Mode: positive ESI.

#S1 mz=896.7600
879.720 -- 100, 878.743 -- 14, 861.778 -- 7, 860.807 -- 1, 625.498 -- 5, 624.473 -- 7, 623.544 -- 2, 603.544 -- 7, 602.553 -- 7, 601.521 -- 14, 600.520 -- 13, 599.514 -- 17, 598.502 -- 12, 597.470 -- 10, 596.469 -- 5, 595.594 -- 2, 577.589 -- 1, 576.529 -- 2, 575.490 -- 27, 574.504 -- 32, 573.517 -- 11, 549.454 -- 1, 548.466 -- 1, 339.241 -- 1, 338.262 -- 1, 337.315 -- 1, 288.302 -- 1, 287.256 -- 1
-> Best ion formula, uncertain: C57H100NO6+. The selected precursor is its M+2 isotope peak. tR 26.6 min.

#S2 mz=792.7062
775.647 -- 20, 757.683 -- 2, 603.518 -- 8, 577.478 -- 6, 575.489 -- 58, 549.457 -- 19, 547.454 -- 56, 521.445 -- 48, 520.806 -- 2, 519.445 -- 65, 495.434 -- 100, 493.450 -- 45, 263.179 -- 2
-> Ion formula C49H94NO6+; adduct and structure open. tR 26.6 min.

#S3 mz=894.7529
877.719 -- 100, 859.715 -- 7 (C57H95O5+), 625.603 -- 2, 623.470 -- 21, 621.481 -- 8, 601.524 -- 7, 599.505 -- 16 (C39H67O4+), 597.493 -- 18, 595.468 -- 10, 575.491 -- 52 (C36H65NO4+•), 573.502 -- 93 (C41H65O+), 571.472 -- 4, 547.526 -- 4 (C40H67+), 339.328 -- 2, 337.244 -- 3, 319.294 -- 1, 317.259 -- 1, 313.252 -- 1, 311.243 -- 3, 287.201 -- 4, 285.217 -- 3, 269.175 -- 2, 267.162 -- 2
-> Ion formula C57H100NO6+; adduct and structure open. Likely class: Glycerolipids. A better scan would help confirm this. Estimated probability 0.98. tR 26.7 min.

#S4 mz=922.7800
905.799 -- 100, 904.816 -- 25, 887.780 -- 6, 886.926 -- 2, 651.653 -- 1, 650.657 -- 1, 649.586 -- 2, 648.553 -- 1, 627.540 -- 3, 626.568 -- 4, 625.536 -- 20, 624.566 -- 21, 623.578 -- 10 (C43H75O2+), 622.543 -- 3, 621.633 -- 2, 603.598 -- 6, 602.562 -- 8, 601.535 -- 55 (C43H69O+), 600.546 -- 67 (C40H72O3+•), 599.549 -- 26, 598.639 -- 3, 597.543 -- 1, 575.626 -- 1, 574.553 -- 2, 573.650 -- 1, 339.265 -- 2, 338.270 -- 2, 337.273 -- 3, 288.225 -- 2, 287.204 -- 3, 270.183 -- 1, 269.228 -- 2
-> Best ion formula, uncertain: C59H104NO6+. A better scan would help confirm this. Estimated probability 0.84. tR 26.7 min.

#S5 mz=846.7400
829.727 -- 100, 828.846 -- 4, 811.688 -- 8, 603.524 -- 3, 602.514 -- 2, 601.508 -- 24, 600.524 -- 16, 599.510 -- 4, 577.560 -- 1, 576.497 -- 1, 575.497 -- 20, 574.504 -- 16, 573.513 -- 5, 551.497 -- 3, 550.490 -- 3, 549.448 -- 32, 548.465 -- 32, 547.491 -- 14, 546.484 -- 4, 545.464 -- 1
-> Best ion formula, uncertain: C53H98NO6+. The selected precursor is its M+2 isotope peak. tR 26.7 min.

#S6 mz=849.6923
849.695 -- 100 (precursor), 623.504 -- 1, 621.485 -- 9 (C39H66NaO4+), 599.504 -- 6 (C39H67O4+), 595.470 -- 5, 573.488 -- 5 (C37H65O4+), 569.454 -- 16, 567.440 -- 1, 547.473 -- 15 (C35H63O4+), 545.456 -- 1, 303.229 -- 1 (C18H32NaO2+), 263.237 -- 1 (C18H31O+), 237.222 -- 1, 211.206 -- 1, 123.117 -- 1 (C9H15+), 121.101 -- 1, 109.101 -- 1 (C8H13+), 95.085 -- 1 (C7H11+)
-> Best ion formula, uncertain: C53H94NaO6+. tR 26.7 min.

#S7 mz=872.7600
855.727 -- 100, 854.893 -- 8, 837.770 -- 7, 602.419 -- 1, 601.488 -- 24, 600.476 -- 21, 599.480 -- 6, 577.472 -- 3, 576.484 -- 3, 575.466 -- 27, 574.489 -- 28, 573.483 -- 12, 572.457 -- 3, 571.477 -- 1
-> Ion formula C55H100NO6+; adduct and structure open. Likely class: Glycerolipids. The selected precursor is its M+2 isotope peak. Estimated probability 0.95. tR 26.8 min.

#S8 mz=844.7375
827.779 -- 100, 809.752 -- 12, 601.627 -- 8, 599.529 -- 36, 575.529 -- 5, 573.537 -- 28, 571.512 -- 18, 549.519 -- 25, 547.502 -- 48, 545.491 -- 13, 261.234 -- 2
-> Best ion formula, uncertain: C53H98NO6+. Some main peaks are unassigned, so the spectrum may be mixed. tR 26.8 min.

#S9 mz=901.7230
901.725 -- 100 (precursor), 644.473 -- 1, 623.501 -- 3, 622.489 -- 6, 621.485 -- 32, 620.470 -- 1, 619.471 -- 3, 601.518 -- 2, 600.507 -- 4, 599.504 -- 22 (C39H67O4+), 598.486 -- 1, 597.488 -- 2, 303.229 -- 2 (C18H32NaO2+), 263.237 -- 2 (C18H31O+), 245.225 -- 1, 175.149 -- 1, 163.148 -- 1, 161.133 -- 1, 149.133 -- 1, 135.117 -- 1, 123.117 -- 1, 121.101 -- 1, 109.101 -- 1, 95.085 -- 2 (C7H11+), 93.070 -- 1
-> Best ion formula, uncertain: C57H98NaO6+. tR 26.8 min.

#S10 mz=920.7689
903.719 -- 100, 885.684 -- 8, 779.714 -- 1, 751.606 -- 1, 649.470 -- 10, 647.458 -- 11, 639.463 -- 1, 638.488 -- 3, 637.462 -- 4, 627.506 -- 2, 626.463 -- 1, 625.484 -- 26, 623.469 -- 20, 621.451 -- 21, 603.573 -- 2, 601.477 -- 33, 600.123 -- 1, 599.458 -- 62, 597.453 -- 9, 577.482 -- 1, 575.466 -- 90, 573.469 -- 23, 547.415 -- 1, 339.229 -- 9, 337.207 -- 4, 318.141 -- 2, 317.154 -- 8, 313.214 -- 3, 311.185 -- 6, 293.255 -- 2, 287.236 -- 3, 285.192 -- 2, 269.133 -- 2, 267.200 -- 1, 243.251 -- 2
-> Best ion formula, uncertain: C59H102NO6+. tR 26.9 min.

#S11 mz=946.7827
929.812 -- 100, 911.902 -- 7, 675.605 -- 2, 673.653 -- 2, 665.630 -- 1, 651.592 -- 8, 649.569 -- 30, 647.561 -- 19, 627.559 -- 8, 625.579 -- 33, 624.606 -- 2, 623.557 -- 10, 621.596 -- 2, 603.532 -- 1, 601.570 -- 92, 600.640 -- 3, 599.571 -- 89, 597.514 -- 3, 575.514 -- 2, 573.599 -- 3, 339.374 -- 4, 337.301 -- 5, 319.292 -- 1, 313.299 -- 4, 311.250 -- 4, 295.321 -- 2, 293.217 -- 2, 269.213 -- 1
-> Best ion formula, uncertain: C61H104NO6+. tR 26.9 min.

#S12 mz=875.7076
858.753 -- 2, 623.586 -- 4, 622.543 -- 3, 621.526 -- 25 (C42H69O3+), 620.546 -- 9, 619.497 -- 89, 599.503 -- 4, 598.491 -- 12 (C37H67NaO4+•), 597.498 -- 100 (C41H66NaO+), 596.582 -- 10, 595.519 -- 87, 593.492 -- 15, 575.526 -- 9 (C34H71O6+), 573.598 -- 6 (C40H77O+)
-> Ion C55H96NaO6+, likely [M+Na]+ of C55H96O6; structure open. Likely class: Glycerolipids. A better scan would help confirm this. Estimated probability 0.91. tR 26.9 min.

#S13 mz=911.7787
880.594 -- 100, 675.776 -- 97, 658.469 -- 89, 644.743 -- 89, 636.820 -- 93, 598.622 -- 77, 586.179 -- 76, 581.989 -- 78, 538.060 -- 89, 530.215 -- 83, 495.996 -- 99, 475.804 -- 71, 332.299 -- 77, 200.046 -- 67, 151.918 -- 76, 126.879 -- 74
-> Best ion formula, uncertain: C57H103N2O6+. Another ion of the same compound would help confirm this. tR 26.9 min.

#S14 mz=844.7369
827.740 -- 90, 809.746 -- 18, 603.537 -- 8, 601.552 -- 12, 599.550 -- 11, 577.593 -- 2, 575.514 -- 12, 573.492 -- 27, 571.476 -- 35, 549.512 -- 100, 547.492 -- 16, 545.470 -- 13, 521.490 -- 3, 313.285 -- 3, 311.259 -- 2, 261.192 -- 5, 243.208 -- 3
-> Ion formula C53H98NO6+; adduct and structure open. A better scan would help confirm this. tR 26.9 min.

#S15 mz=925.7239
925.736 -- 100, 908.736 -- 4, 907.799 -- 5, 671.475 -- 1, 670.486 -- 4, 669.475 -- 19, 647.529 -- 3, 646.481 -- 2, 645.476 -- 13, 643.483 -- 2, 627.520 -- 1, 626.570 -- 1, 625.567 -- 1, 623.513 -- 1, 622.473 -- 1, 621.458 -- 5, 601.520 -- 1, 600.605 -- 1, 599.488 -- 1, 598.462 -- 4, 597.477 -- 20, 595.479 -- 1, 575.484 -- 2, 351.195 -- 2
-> Ion formula C59H98NaO6+; adduct and structure open. A better scan would help confirm this. tR 26.9 min.

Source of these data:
Species: Homo sapiens
Acquired on: LTQ Velos ETD
Sample: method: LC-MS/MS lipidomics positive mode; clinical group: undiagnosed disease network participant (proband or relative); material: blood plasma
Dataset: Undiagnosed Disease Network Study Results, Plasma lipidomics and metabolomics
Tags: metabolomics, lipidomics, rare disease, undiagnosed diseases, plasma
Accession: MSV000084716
